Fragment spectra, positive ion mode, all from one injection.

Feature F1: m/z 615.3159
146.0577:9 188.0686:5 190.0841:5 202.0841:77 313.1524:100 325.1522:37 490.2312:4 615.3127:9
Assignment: [M+Na]+ of C33H44N4O6, probably Urobilinogen, CCC1=C(C)C(Cc2[nH]c(Cc3[nH]c(CC4NC(=O)C(C)=C4CC)c(C)c3CCC(=O)O)c(CCC(=O)O)c2C)NC1=O. Class: Tetrapyrroles and derivatives. Estimated probability 0.74. Retention time: 261 s.
Chance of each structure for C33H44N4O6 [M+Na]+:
  0.74 Urobilinogen, CCC1=C(C)C(Cc2[nH]c(Cc3[nH]c(CC4NC(=O)C(C)=C4CC)c(C)c3CCC(=O)O)c(CCC(=O)O)c2C)NC1=O
  0.08 CCC1=C(C)C(Cc2[nH]c(Cc3[nH]c(CC4NC(=O)C(CC)=C4C)c(C)c3CCC(=O)O)c(CCC(=O)O)c2C)NC1=O
  0.18 something else

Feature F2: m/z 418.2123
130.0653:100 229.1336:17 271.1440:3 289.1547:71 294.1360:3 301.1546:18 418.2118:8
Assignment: Likely formula C25H27N3O3 ([M+H]+, ion C25H28N3O3+). Estimated probability 0.89. Retention time: 265 s.

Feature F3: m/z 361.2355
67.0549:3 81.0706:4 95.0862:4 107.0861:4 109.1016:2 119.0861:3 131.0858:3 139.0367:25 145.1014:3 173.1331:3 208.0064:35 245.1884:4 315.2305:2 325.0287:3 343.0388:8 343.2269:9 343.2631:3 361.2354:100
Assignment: Ion formula C20H34NaO4+; adduct and structure open. Retention time: 271 s.

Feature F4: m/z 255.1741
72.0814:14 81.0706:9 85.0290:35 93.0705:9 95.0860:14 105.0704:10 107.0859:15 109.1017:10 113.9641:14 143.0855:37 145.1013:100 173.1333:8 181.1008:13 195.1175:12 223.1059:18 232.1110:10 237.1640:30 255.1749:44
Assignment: Neutral losses: H2O to 237.1640. Fragment formulas: 145.1013 C11H13+, 143.0855 C11H11+. Tentative composition C18H23O+. Estimated probability 0.50. Retention time: 277 s.

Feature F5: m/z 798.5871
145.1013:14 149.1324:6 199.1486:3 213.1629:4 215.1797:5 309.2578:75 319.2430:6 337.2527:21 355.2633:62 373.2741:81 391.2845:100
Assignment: [2M+NH4]+ of C24H38O4; probably 12-Ketolithocholic acid, CC(CCC(=O)O)C1CCC2C3CCC4CC(O)CCC4(C)C3CC(=O)C12C or a near isomer. Another ion of the same compound would help confirm this. Estimated probability 0.75. Retention time: 277 s.

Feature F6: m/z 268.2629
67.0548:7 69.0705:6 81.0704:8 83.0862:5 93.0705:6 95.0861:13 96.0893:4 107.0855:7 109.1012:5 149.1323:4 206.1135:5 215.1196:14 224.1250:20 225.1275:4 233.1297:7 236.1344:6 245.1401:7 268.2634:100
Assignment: Ion formula C17H34NO+; adduct and structure open. This scan alone may not settle the call. Retention time: 282 s.

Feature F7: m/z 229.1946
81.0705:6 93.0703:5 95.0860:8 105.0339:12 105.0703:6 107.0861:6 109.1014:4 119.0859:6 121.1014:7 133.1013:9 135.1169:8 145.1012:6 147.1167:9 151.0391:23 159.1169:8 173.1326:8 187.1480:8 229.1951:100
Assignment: Neutral losses: C3H6 to 187.1480, C4H8 to 173.1326. Ion formula C17H25+; adduct and structure open. This scan alone may not settle the call. Estimated probability 0.97. Retention time: 296 s.

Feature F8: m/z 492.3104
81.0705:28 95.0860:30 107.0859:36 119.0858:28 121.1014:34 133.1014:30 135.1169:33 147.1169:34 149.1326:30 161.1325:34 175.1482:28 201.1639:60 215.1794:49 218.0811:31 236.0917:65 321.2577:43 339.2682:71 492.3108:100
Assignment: Likely formula C31H45NO6 ([M+H-2H2O]+, ion C31H42NO4+). Class: Steroids and steroid derivatives. Estimated probability 0.86. Retention time: 296 s.
Chance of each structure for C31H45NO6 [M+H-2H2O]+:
  0.12 CC(CCC(=O)Nc1ccc(O)c(C(=O)O)c1)C1CCC2C3CCC4CC(O)CCC4(C)C3CC(O)C12C (in silico)
  0.05 CC(CCC(=O)Nc1ccc(O)c(C(=O)O)c1)C1CCC2C3C(O)CC4CC(O)CCC4(C)C3CCC12C
  0.83 something else

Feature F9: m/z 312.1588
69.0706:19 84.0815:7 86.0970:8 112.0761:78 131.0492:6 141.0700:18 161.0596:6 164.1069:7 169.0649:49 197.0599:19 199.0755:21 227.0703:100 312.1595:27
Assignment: [M+H]+ of C19H21NO3, probably Piperettine, O=C(C=CC=CC=Cc1ccc2c(c1)OCO2)N1CCCCC1. Estimated probability 0.72. Retention time: 300 s.
Chance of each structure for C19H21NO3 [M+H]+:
  0.72 Piperettine, O=C(C=CC=CC=Cc1ccc2c(c1)OCO2)N1CCCCC1
  0.28 something else

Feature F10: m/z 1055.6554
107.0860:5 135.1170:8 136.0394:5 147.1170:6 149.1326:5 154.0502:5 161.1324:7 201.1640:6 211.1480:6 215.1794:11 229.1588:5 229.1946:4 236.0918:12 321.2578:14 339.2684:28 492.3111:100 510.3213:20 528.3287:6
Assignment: Tentative composition C62H91N2O12+. Class: Steroids and steroid derivatives. Estimated probability 0.86. Retention time: 303 s.
Chance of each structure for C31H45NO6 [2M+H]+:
  0.12 CC(CCC(=O)Nc1ccc(O)c(C(=O)O)c1)C1CCC2C3CCC4CC(O)CCC4(C)C3CC(O)C12C (in silico)
  0.06 CC(CCC(=O)Nc1ccc(O)c(C(=O)O)c1)C1CCC2C3C(O)CC4CC(O)CCC4(C)C3CCC12C
  0.04 CC(CCC(=O)c1ccc(O)c(C(=O)O)c1N)C1CCC2C3C(O)CC4CC(O)CCC4(C)C3CCC12C
  0.78 something else

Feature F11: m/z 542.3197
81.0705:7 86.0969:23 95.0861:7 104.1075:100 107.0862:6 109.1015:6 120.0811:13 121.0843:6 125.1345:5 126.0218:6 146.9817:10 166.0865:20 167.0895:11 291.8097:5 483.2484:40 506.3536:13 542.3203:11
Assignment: Neutral losses: C3H9N to 483.2484. Likely formula C26H50NO7P ([M+Na]+, ion C26H50NNaO7P+). Class: Glycerophospholipids. Estimated probability 0.94. Retention time: 304 s.

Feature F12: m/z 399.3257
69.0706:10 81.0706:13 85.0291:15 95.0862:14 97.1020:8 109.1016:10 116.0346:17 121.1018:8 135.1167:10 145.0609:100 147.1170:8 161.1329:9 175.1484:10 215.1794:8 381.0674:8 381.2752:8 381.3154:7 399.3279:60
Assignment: Ion formula C27H43O2+; adduct and structure open. Retention time: 306 s.

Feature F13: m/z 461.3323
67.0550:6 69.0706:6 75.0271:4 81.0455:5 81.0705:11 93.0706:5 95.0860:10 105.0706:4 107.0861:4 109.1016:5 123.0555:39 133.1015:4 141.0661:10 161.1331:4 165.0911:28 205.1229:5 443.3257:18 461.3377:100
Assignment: Fragments with one fitting formula: 141.0661 C6H9N2O2+, 123.0555 C6H7N2O+, 95.0860 C7H11+, 81.0705 C6H9+, 69.0706 C5H9+. No formula scored well. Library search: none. Retention time: 310 s.

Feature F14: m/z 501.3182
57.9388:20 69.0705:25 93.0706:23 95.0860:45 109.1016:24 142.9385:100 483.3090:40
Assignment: Neutral losses: H2O to 483.3090. Tentative composition C28H46NaO6+. Estimated probability 0.68. Retention time: 311 s.

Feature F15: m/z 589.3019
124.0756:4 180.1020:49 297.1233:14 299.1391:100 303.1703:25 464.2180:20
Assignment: [M+H]+ of C33H40N4O6; a weak lead is C=CC1=C(C)C(Cc2[nH]c(Cc3[nH]c(C=C4NC(=O)C(C)=C4CC)c(C)c3CCC(=O)O)c(CCC(=O)O)c2C)NC1=O or something close to it. Class: Tetrapyrroles and derivatives. Estimated probability 0.51. Retention time: 311 s.

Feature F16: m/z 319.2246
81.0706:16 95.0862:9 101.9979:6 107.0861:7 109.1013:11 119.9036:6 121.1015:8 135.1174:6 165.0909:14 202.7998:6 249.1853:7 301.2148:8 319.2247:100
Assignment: Neutral losses: H2O to 301.2148. Tentative composition C18H32NaO3+. Another ion of the same compound would help confirm this. Estimated probability 0.57. Retention time: 313 s.

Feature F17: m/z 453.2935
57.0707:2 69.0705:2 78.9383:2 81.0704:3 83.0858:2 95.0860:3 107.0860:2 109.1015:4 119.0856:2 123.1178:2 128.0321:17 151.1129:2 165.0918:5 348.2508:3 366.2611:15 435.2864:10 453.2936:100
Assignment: Likely formula C22H42N2O6 ([M+Na]+, ion C22H42N2NaO6+). This scan alone may not settle the call. Estimated probability 0.93. Retention time: 316 s.
Chance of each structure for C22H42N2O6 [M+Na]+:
  0.30 N-3-hydroxy-13-methyl-hexadecanoyl glycyl-serine, CC(C)CCCCCCCCCCCC(O)CC(=O)NCC(=O)NC(CO)C(=O)O
  0.04 CCCCCCCCCCCCCCC(O)CC(=O)NCC(=O)NC(CO)C(=O)O (in silico)
  0.66 something else

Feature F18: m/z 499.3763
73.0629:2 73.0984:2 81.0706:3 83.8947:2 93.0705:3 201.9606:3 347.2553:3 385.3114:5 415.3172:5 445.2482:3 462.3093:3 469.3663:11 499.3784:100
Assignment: Neutral losses: CH2O to 469.3663. Assigned ions: 469.3663 C29H50NaO3+, 385.3114 C26H41O2+. Tentative composition C30H52NaO4+. Estimated probability 0.71. Retention time: 318 s.

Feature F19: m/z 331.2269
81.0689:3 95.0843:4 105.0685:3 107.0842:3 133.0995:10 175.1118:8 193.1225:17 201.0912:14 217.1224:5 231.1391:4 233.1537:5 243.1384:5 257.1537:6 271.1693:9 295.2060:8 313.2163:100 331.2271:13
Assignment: Neutral losses: H2O to 313.2163. Peaks explained: 313.2163 C21H29O2+, 193.1225 C12H17O2+. [M+H]+ of C21H30O3; a weak lead is 11-Hydroxy-THC, CCCCCc1cc(O)c2c(c1)OC(C)(C)C1CCC(CO)=CC21 or something close to it. Estimated probability 0.69. Retention time: 320 s.
Chance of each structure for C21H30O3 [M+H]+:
  0.37 11-Hydroxy-THC, CCCCCc1cc(O)c2c(c1)OC(C)(C)C1CCC(CO)=CC21
  0.18 7-Hydroxycannabidiol, C=C(C)C1CCC(CO)=CC1c1c(O)cc(CCCCC)cc1O
  0.11 8-Hydroxy-delta-9-THC, CCCCCc1cc(O)c2c(c1)OC(C)(C)C1CC(O)C(C)=CC21
  0.09 6beta-hydroxycannabidiol, C=C(C)C1CC(O)C(C)=CC1c1c(O)cc(CCCCC)cc1O
  0.04 CCCCCc1cc(O)c2c(c1)OC(C)(C)C1CC=C(C)C(O)C21
  0.21 something else

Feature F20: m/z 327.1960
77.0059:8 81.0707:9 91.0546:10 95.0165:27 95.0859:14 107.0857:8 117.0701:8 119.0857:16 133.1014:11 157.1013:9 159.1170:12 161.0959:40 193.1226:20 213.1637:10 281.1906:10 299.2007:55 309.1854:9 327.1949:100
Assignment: Neutral losses: H2O to 309.1854, CO to 299.2007, CH2O2 to 281.1906. [M+H-H2O]+ of C21H28O4; best candidate, uncertain: 11-Nor-9-carboxy-.DELTA.9-THC, CCCCCc1cc(O)c2c(c1)OC(C)(C)C1CCC(C(=O)O)=CC21. Estimated probability 0.61. Retention time: 323 s.
Chance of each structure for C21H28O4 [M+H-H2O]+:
  0.61 11-Nor-9-carboxy-.DELTA.9-THC, CCCCCc1cc(O)c2c(c1)OC(C)(C)C1CCC(C(=O)O)=CC21
  0.07 C=C(C)C1CCC(C(=O)O)=CC1c1c(O)cc(CCCCC)cc1O
  0.32 something else

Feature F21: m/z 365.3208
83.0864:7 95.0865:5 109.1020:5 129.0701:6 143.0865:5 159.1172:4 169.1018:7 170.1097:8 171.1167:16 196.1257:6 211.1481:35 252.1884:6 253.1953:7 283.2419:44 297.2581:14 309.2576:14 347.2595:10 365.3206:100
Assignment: Neutral losses: C5H8 to 297.2581. Tentative composition C27H41+. Estimated probability 0.75. Retention time: 324 s.
Chance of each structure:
  0.09 Cc1cc2c(c3c1C(C(C)CCCC(C)C)CC3)CCC1CC(O)CCC21C as [M+H-H2O]+
  0.05 Cc1c2c(cc3c1CCC1(C)C3CCC1C(C)CCCC(C)C)C=CCC2 as [M+H]+
  0.86 something else

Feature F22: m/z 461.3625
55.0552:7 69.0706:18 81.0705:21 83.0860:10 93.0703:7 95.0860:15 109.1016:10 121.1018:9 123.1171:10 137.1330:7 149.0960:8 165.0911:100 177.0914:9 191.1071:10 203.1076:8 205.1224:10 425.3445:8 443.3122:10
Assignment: Fragments: 165.0911 C10H13O2+, 81.0705 C6H9+, 69.0706 C5H9+. [M+H]+ of C29H48O4; a weak lead is 13'-carboxy-alpha-tocopherol, Cc1c(C)c2c(c(C)c1O)CCC(C)(CCCC(C)CCCC(C)CCCC(C)C(=O)O)O2 or something close to it. Class: Prenol lipids. Estimated probability 0.51. Retention time: 326 s.
Chance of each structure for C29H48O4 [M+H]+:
  0.32 13'-carboxy-alpha-tocopherol, Cc1c(C)c2c(c(C)c1O)CCC(C)(CCCC(C)CCCC(C)CCCC(C)C(=O)O)O2
  0.68 something else

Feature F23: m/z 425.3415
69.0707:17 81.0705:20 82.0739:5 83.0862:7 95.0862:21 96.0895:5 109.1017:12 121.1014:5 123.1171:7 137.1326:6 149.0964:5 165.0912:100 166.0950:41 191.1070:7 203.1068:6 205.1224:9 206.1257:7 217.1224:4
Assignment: Likely formula C29H44O2 ([M+H]+, ion C29H45O2+). Class: Prenol lipids. Estimated probability 0.83. Retention time: 328 s.
Chance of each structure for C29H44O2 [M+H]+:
  0.48 alpha-Tocotrienol, CC(C)=CCCC(C)=CCCC(C)=CCCC1(C)CCc2c(C)c(O)c(C)c(C)c2O1
  0.11 C=C(CCC=C(C)CCC=C(C)CCC=C(C)C)CCc1c(C)c(O)c(C)c(C)c1O
  0.05 C=CC(=C(C)CCC=C(C)CCCC(C)C)C1(C)CCc2c(C)c(O)c(C)c(C)c2O1
  0.36 something else

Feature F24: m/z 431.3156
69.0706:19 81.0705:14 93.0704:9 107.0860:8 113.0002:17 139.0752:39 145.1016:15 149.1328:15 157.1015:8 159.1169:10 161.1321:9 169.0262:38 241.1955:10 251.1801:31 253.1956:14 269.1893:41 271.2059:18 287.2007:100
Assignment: [M+H]+ of C27H42O4; probably Ruscogenin, CC1CCC2(OC1)OC1CC3C4CC=C5CC(O)CC(O)C5(C)C4CCC3(C)C1C2C or a near isomer. Estimated probability 0.81. Retention time: 334 s.
Chance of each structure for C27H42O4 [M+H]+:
  0.43 Ruscogenin, CC1CCC2(OC1)OC1CC3C4CC=C5CC(O)CC(O)C5(C)C4CCC3(C)C1C2C
  0.12 Yuccagenin, CC1CCC2(OC1)OC1CC3C4CC=C5CC(O)C(O)CC5(C)C4CCC3(C)C1C2C
  0.45 something else

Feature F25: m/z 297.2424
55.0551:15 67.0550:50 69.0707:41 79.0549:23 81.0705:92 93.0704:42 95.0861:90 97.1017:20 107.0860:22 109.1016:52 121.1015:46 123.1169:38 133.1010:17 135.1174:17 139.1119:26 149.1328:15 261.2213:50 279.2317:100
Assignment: Neutral losses: H2O to 279.2317, 2 H2O to 261.2213. Tentatively the lipid FA 18:1;O2 (C18H34O4, [M+H-H2O]+). Estimated probability 0.55. Retention time: 335 s.

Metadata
Organism: Homo sapiens
Acquired on: Q Exactive
This injection: treatment: anti-inflammatory diet; material: feces; method: C18 reverse phase, ESI positive, Q Exactive; extract: methanol-water (1:1); clinical group: rheumatoid arthritis; time: visit T3
Study: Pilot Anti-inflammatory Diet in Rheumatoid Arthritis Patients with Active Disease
Tags: rheumatoid arthritis, diet
MassIVE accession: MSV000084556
